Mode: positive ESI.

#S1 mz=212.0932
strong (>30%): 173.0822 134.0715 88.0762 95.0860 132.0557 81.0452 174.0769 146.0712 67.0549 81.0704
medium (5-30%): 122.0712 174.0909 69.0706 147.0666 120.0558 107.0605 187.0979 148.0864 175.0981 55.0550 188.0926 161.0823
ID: Small ions: 134.0715 C7H8N3+, 132.0557 C7H6N3+, 122.0712 C6H8N3+, 120.0558 C6H6N3+, 107.0605 C6H7N2+, 95.0860 C7H11+, 88.0762 C4H10NO+, 81.0704 C6H9+, 69.0706 C5H9+, 67.0549 C5H7+, 55.0550 C4H7+. No formula scored well. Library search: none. Eluted at 312 s.

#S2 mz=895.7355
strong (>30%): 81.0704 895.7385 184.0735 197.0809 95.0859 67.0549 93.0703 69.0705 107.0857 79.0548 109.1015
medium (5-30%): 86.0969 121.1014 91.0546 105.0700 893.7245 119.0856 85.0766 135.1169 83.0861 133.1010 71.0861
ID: Small ions: 135.1169 C10H15+, 133.1010 C10H13+, 121.1014 C9H13+, 119.0856 C9H11+, 109.1015 C8H13+, 107.0857 C8H11+, 105.0700 C8H9+, 95.0859 C7H11+, 93.0703 C7H9+, 91.0546 C7H7+, 86.0969 C5H12N+, 85.0766 C4H9N2+, 83.0861 C6H11+, 81.0704 C6H9+, 79.0548 C6H7+, 71.0861 C5H11+, 69.0705 C5H9+, 67.0549 C5H7+. Commonly read as 91.0546 (benzyl or tropylium), though other structures fit. No formula scored well. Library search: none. Eluted at 313 s.

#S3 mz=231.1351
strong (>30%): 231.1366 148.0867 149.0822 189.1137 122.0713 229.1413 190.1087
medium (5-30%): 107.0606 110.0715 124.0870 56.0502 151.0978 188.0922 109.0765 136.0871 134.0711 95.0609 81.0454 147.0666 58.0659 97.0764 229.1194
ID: Best ion formula, uncertain: C11H15N6+. This ion alone may not settle the call. Eluted at 314 s.
Peaks: m/z 231.1366 C11H15N6+ precursor; m/z 190.1087 C9H12N5+ (C2H3N lost); m/z 189.1137 C10H13N4+ (CH2N2 lost); m/z 151.0978 C7H11N4+ (C4H4N2 lost); m/z 149.0822 C7H9N4+ (C4H6N2 lost); m/z 148.0867 C8H10N3+ (C3H5N3 lost); m/z 147.0666 C7H7N4+ (C4H8N2 lost); m/z 136.0871 C7H10N3+ (C4H5N3 lost); m/z 134.0711 C7H8N3+ (C4H7N3 lost); m/z 124.0870 C6H10N3+ (C5H5N3 lost); m/z 122.0713 C6H8N3+ (C5H7N3 lost); m/z 110.0715 C5H8N3+ (C6H7N3 lost); m/z 109.0765 C6H9N2+ (C5H6N4 lost); m/z 107.0606 C6H7N2+ (C5H8N4 lost); m/z 97.0764 C5H9N2+ (C6H6N4 lost); m/z 95.0609 C5H7N2+ (C6H8N4 lost); m/z 81.0454 C4H5N2+ (C7H10N4 lost); m/z 58.0659 C3H8N+ (C8H7N5 lost); m/z 56.0502 C3H6N+ (C8H9N5 lost)

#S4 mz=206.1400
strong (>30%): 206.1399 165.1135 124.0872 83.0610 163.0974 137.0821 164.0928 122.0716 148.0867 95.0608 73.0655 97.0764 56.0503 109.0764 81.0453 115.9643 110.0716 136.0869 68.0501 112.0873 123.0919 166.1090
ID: Ion formula C10H16N5+; adduct and structure open. This scan alone may not settle the call. Eluted at 304 s.
Peaks: m/z 206.1399 C10H16N5+ precursor; m/z 166.1090 C7H12N5+ (C3H4 lost); m/z 165.1135 C8H13N4+ (C2H3N lost); m/z 164.0928 C7H10N5+ (C3H6 lost); m/z 163.0974 C8H11N4+ (C2H5N lost); m/z 148.0867 C8H10N3+ (C2H6N2 lost); m/z 137.0821 C6H9N4+ (C4H7N lost); m/z 136.0869 C7H10N3+ (C3H6N2 lost); m/z 124.0872 C6H10N3+ (C4H6N2 lost); m/z 123.0919 C7H11N2+ (C3H5N3 lost); m/z 122.0716 C6H8N3+ (C4H8N2 lost); m/z 112.0873 C5H10N3+ (C5H6N2 lost); m/z 110.0716 C5H8N3+ (C5H8N2 lost); m/z 109.0764 C6H9N2+ (C4H7N3 lost); m/z 97.0764 C5H9N2+ (C5H7N3 lost); m/z 95.0608 C5H7N2+ (C5H9N3 lost); m/z 83.0610 C4H7N2+ (C6H9N3 lost); m/z 81.0453 C4H5N2+ (C6H11N3 lost); m/z 68.0501 C4H6N+ (C6H10N4 lost); m/z 56.0503 C3H6N+ (C7H10N4 lost)

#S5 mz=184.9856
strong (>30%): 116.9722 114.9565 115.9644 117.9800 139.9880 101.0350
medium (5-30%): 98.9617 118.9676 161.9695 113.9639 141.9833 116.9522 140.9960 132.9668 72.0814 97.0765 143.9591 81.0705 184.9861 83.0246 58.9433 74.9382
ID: Likely inorganic or metal-containing ion. Eluted at 304 s.

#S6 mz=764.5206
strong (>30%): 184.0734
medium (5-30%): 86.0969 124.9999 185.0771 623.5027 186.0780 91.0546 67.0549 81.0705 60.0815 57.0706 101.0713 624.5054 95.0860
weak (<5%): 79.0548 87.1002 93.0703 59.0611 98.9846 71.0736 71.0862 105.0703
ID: Best ion formula, uncertain: C43H75NO8P+. Class: Glycerophospholipids. Eluted at 309 s.
Peaks: m/z 184.0734 C5H15NO4P+; m/z 124.9999 C2H6O4P+; m/z 95.0860 C7H11+; m/z 93.0703 C7H9+; m/z 91.0546 C7H7+; m/z 86.0969 C5H12N+; m/z 81.0705 C6H9+; m/z 79.0548 C6H7+; m/z 67.0549 C5H7+; m/z 60.0815 C3H10N+; m/z 57.0706 C4H9+

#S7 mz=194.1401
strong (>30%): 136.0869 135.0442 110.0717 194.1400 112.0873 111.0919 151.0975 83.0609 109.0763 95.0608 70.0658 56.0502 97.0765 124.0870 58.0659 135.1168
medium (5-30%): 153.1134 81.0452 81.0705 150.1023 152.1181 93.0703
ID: Best ion formula, uncertain: C9H16N5+. Eluted at 302 s.
Peaks: m/z 194.1400 C9H16N5+ precursor; m/z 153.1134 C7H13N4+ (C2H3N lost); m/z 152.1181 C8H14N3+ (CH2N2 lost); m/z 151.0975 C7H11N4+ (C2H5N lost); m/z 150.1023 C8H12N3+ (CH4N2 lost); m/z 136.0869 C7H10N3+ (C2H6N2 lost); m/z 124.0870 C6H10N3+ (C3H6N2 lost); m/z 112.0873 C5H10N3+ (C4H6N2 lost); m/z 111.0919 C6H11N2+ (C3H5N3 lost); m/z 110.0717 C5H8N3+ (C4H8N2 lost); m/z 109.0763 C6H9N2+ (C3H7N3 lost); m/z 97.0765 C5H9N2+ (C4H7N3 lost); m/z 95.0608 C5H7N2+ (C4H9N3 lost); m/z 83.0609 C4H7N2+ (C5H9N3 lost); m/z 81.0705 C6H9+ (C3H7N5 lost); m/z 81.0452 C4H5N2+ (C5H11N3 lost); m/z 70.0658 C4H8N+ (C5H8N4 lost); m/z 58.0659 C3H8N+ (C6H8N4 lost); m/z 56.0502 C3H6N+ (C6H10N4 lost)

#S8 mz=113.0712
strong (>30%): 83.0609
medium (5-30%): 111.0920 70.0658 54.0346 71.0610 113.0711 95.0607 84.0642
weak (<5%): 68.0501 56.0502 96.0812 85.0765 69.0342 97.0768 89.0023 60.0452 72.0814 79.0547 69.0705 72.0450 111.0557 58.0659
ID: Ion C5H9N2O+, likely [M+H]+ of C5H8N2O; structure open. Eluted at 305 s.
Possible structures for C5H8N2O [M+H]+ (probability): 2H-pyrimidin-1-ylmethanol, OCN1C=CC=NC1: 0.05; 3-(2-oxoethylamino)propanenitrile, N#CCCNCC=O: 0.05; something else: 0.90
Peaks: m/z 113.0711 C5H9N2O+ precursor; m/z 95.0607 C5H7N2+ (H2O lost); m/z 85.0765 C4H9N2+ (CO lost); m/z 83.0609 C4H7N2+ (CH2O lost); m/z 71.0610 C3H7N2+ (C2H2O lost); m/z 70.0658 C4H8N+ (HNCO lost); m/z 69.0342 C4H5O+ (CH4N2 lost); m/z 68.0501 C4H6N+ (CH3NO lost); m/z 56.0502 C3H6N+ (C2H3NO lost); m/z 54.0346 C3H4N+ (C2H5NO lost)

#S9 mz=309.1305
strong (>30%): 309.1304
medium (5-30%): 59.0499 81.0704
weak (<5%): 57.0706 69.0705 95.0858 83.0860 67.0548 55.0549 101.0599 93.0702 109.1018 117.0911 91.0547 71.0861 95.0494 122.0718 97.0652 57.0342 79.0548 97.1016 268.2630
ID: Best ion formula, uncertain: C14H22NaO6+. This ion alone may not settle the call. Eluted at 306 s.
Peaks: m/z 309.1304 C14H22NaO6+ precursor; m/z 117.0911 C6H13O2+ (C8H9NaO4 lost); m/z 109.1018 C8H13+; m/z 101.0599 C5H9O2+; m/z 97.1016 C7H13+; m/z 97.0652 C6H9O+; m/z 95.0858 C7H11+; m/z 95.0494 C6H7O+; m/z 93.0702 C7H9+; m/z 91.0547 C7H7+; m/z 83.0860 C6H11+; m/z 81.0704 C6H9+; m/z 79.0548 C6H7+; m/z 71.0861 C5H11+; m/z 69.0705 C5H9+; m/z 67.0548 C5H7+; m/z 59.0499 C3H7O+; m/z 57.0706 C4H9+; m/z 57.0342 C3H5O+; m/z 55.0549 C4H7+

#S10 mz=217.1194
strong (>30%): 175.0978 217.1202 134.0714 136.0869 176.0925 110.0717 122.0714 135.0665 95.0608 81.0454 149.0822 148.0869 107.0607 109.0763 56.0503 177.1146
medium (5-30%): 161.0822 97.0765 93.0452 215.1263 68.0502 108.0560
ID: Best ion formula, uncertain: C10H13N6+. This scan alone may not settle the call. Eluted at 306 s.
Peaks: m/z 217.1202 C10H13N6+ precursor; m/z 175.0978 C9H11N4+ (CH2N2 lost); m/z 161.0822 C8H9N4+ (C2H4N2 lost); m/z 149.0822 C7H9N4+ (C3H4N2 lost); m/z 148.0869 C8H10N3+ (C2H3N3 lost); m/z 136.0869 C7H10N3+ (C3H3N3 lost); m/z 135.0665 C6H7N4+ (C4H6N2 lost); m/z 134.0714 C7H8N3+ (C3H5N3 lost); m/z 122.0714 C6H8N3+ (C4H5N3 lost); m/z 110.0717 C5H8N3+ (C5H5N3 lost); m/z 109.0763 C6H9N2+ (C4H4N4 lost); m/z 108.0560 C5H6N3+ (C5H7N3 lost); m/z 107.0607 C6H7N2+ (C4H6N4 lost); m/z 97.0765 C5H9N2+ (C5H4N4 lost); m/z 95.0608 C5H7N2+ (C5H6N4 lost); m/z 93.0452 C5H5N2+ (C5H8N4 lost); m/z 81.0454 C4H5N2+ (C6H8N4 lost); m/z 68.0502 C4H6N+ (C6H7N5 lost); m/z 56.0503 C3H6N+ (C7H7N5 lost)

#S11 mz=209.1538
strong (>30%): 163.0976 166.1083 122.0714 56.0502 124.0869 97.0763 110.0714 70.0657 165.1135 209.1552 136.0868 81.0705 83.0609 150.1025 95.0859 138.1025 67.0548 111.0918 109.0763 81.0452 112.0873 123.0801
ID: Small ions: 150.1025 C8H12N3+, 138.1025 C7H12N3+, 136.0868 C7H10N3+, 95.0859 C7H11+, 81.0705 C6H9+, 67.0548 C5H7+. No formula scored well. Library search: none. Eluted at 312 s.

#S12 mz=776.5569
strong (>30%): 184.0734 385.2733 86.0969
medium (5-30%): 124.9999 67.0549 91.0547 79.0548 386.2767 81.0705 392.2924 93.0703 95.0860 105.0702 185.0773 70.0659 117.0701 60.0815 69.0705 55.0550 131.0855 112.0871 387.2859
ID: Best ion formula, uncertain: C45H79NO7P+. Class: Glycerophospholipids. Eluted at 309 s.
Peaks: m/z 392.2924 C20H43NO4P+; m/z 184.0734 C5H15NO4P+; m/z 131.0855 C10H11+; m/z 124.9999 C2H6O4P+; m/z 117.0701 C9H9+; m/z 105.0702 C8H9+; m/z 95.0860 C7H11+; m/z 93.0703 C7H9+; m/z 91.0547 C7H7+; m/z 86.0969 C5H12N+; m/z 81.0705 C6H9+; m/z 79.0548 C6H7+; m/z 70.0659 C4H8N+; m/z 69.0705 C5H9+; m/z 67.0549 C5H7+; m/z 60.0815 C3H10N+; m/z 55.0550 C4H7+

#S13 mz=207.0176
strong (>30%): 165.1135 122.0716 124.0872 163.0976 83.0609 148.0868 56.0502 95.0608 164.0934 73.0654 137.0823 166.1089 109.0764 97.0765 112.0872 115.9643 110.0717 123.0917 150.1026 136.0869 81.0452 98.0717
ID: Small ions: 95.0608 C5H7N2+, 83.0609 C4H7N2+, 81.0452 C4H5N2+, 56.0502 C3H6N+. No formula scored well. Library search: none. Eluted at 301 s.

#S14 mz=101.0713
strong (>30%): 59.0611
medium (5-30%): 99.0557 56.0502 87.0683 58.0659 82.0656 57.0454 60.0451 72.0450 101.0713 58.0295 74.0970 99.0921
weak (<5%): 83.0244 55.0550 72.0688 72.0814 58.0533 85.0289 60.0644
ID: Ion C4H9N2O+, likely [M+H]+ of C4H8N2O; structure open. Eluted at 321 s.
Peaks: m/z 101.0713 C4H9N2O+ precursor; m/z 72.0450 C3H6NO+ (CH3N lost); m/z 60.0451 C2H6NO+ (C2H3N lost); m/z 59.0611 C2H7N2+ (C2H2O lost); m/z 58.0659 C3H8N+ (HNCO lost); m/z 58.0295 C2H4NO+ (C2H5N lost); m/z 57.0454 C2H5N2+ (C2H4O lost); m/z 56.0502 C3H6N+ (CH3NO lost)

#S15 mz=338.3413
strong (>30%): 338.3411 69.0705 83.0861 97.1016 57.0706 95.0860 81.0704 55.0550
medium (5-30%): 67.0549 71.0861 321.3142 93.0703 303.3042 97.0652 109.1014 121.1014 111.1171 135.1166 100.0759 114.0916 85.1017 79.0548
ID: Ion C22H44NO+, likely [M+H]+ of C22H43NO; structure open. Class: Fatty Acyls. Eluted at 305 s.
Peaks: m/z 338.3411 C22H44NO+ precursor; m/z 303.3042 C22H39+ (H2O + NH3 lost); m/z 135.1166 C10H15+; m/z 121.1014 C9H13+; m/z 114.0916 C6H12NO+; m/z 111.1171 C8H15+; m/z 109.1014 C8H13+; m/z 100.0759 C5H10NO+; m/z 97.1016 C7H13+; m/z 97.0652 C6H9O+; m/z 95.0860 C7H11+; m/z 93.0703 C7H9+; m/z 85.1017 C6H13+; m/z 83.0861 C6H11+; m/z 81.0704 C6H9+; m/z 79.0548 C6H7+; m/z 71.0861 C5H11+; m/z 69.0705 C5H9+; m/z 67.0549 C5H7+; m/z 57.0706 C4H9+; m/z 55.0550 C4H7+

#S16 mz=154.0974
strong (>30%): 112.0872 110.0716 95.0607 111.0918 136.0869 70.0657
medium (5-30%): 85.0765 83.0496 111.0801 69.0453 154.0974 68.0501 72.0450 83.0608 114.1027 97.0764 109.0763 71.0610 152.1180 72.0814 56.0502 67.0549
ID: Tentatively N-Acetylhistamine, CC(=O)NCCc1c[nH]cn1 (C7H11N3O, [M+H]+). Eluted at 321 s.
Possible structures for C7H11N3O [M+H]+ (probability): N-Acetylhistamine, CC(=O)NCCc1c[nH]cn1: 0.58; something else: 0.42
Peaks: m/z 154.0974 C7H12N3O+ precursor; m/z 136.0869 C7H10N3+ (H2O lost); m/z 112.0872 C5H10N3+ (C2H2O lost); m/z 111.0918 C6H11N2+ (HNCO lost); m/z 110.0716 C5H8N3+ (C2H4O lost); m/z 109.0763 C6H9N2+ (CH3NO lost); m/z 97.0764 C5H9N2+ (C2H3NO lost); m/z 95.0607 C5H7N2+ (C2H5NO lost); m/z 85.0765 C4H9N2+ (C3H3NO lost); m/z 83.0608 C4H7N2+ (C3H5NO lost); m/z 83.0496 C5H7O+ (C2H5N3 lost); m/z 72.0814 C4H10N+ (C3H2N2O lost); m/z 72.0450 C3H6NO+ (C4H6N2 lost); m/z 71.0610 C3H7N2+ (C4H5NO lost); m/z 70.0657 C4H8N+ (C3H4N2O lost); m/z 69.0453 C3H5N2+ (C4H7NO lost); m/z 68.0501 C4H6N+ (C3H6N2O lost); m/z 67.0549 C5H7+ (C2H5N3O lost); m/z 56.0502 C3H6N+ (C4H6N2O lost)

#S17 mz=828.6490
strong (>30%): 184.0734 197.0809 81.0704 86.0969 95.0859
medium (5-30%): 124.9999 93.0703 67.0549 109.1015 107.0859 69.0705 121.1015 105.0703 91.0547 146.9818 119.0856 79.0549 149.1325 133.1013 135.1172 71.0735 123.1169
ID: Best ion formula, uncertain: C47H91NO8P+. This scan alone may not settle the call. Eluted at 308 s.
Peaks: m/z 197.0809 C10H13O4+; m/z 184.0734 C5H15NO4P+; m/z 149.1325 C11H17+; m/z 135.1172 C10H15+; m/z 133.1013 C10H13+; m/z 124.9999 C2H6O4P+; m/z 123.1169 C9H15+; m/z 121.1015 C9H13+; m/z 119.0856 C9H11+; m/z 109.1015 C8H13+; m/z 107.0859 C8H11+; m/z 105.0703 C8H9+; m/z 95.0859 C7H11+; m/z 93.0703 C7H9+; m/z 91.0547 C7H7+; m/z 86.0969 C5H12N+; m/z 81.0704 C6H9+; m/z 79.0549 C6H7+; m/z 69.0705 C5H9+; m/z 67.0549 C5H7+

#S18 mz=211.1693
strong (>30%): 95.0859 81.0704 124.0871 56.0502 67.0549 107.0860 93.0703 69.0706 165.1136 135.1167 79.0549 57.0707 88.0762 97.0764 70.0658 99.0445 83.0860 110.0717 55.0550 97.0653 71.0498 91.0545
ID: Small ions: 135.1167 C10H15+, 107.0860 C8H11+, 99.0445 C5H7O2+, 97.0653 C6H9O+, 95.0859 C7H11+, 93.0703 C7H9+, 83.0860 C6H11+, 81.0704 C6H9+, 79.0549 C6H7+, 71.0498 C4H7O+, 69.0706 C5H9+, 67.0549 C5H7+, 57.0707 C4H9+, 55.0550 C4H7+. No formula scored well. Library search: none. Eluted at 309 s.

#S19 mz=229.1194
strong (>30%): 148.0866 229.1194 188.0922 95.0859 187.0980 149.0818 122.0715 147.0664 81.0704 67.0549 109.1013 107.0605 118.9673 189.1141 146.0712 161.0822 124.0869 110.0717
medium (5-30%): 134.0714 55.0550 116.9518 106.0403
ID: Ion formula C13H18NaO2+; adduct and structure open. This ion alone may not settle the call. Eluted at 318 s.

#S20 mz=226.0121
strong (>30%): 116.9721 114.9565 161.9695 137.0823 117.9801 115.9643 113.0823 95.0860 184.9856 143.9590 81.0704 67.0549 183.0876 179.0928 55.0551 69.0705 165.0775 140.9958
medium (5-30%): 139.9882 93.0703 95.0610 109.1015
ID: Likely inorganic or metal-containing ion. This scan alone may not settle the call. Eluted at 302 s.

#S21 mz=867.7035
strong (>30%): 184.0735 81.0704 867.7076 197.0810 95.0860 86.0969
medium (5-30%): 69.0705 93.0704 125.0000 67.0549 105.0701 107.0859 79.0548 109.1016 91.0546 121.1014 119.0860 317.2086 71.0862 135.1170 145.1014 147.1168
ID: Small ions: 147.1168 C11H15+, 145.1014 C11H13+, 135.1170 C10H15+, 121.1014 C9H13+, 119.0860 C9H11+, 109.1016 C8H13+, 107.0859 C8H11+, 105.0701 C8H9+, 95.0860 C7H11+, 93.0704 C7H9+, 91.0546 C7H7+, 86.0969 C5H12N+, 81.0704 C6H9+, 79.0548 C6H7+, 71.0862 C5H11+, 69.0705 C5H9+, 67.0549 C5H7+. Commonly read as 91.0546 (benzyl or tropylium), though other structures fit. No formula scored well. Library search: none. Eluted at 316 s.

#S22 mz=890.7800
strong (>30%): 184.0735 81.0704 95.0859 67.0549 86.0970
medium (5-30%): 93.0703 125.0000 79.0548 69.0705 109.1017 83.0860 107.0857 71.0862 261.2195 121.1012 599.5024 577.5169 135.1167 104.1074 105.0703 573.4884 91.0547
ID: Small ions: 135.1167 C10H15+, 121.1012 C9H13+, 109.1017 C8H13+, 107.0857 C8H11+, 105.0703 C8H9+, 104.1074 C5H14NO+, 95.0859 C7H11+, 93.0703 C7H9+, 91.0547 C7H7+, 86.0970 C5H12N+, 83.0860 C6H11+, 81.0704 C6H9+, 79.0548 C6H7+, 71.0862 C5H11+, 69.0705 C5H9+, 67.0549 C5H7+. No formula scored well. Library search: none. Eluted at 310 s.

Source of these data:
Sample origin: Mus musculus
Instrument: Q Exactive
Sample: extract: methanol-water (1:1); latitude and longitude as deposited: 35.19 N, 97.44 W; material: heart slices; method: C8 column, positive mode, Q Exactive
Dataset: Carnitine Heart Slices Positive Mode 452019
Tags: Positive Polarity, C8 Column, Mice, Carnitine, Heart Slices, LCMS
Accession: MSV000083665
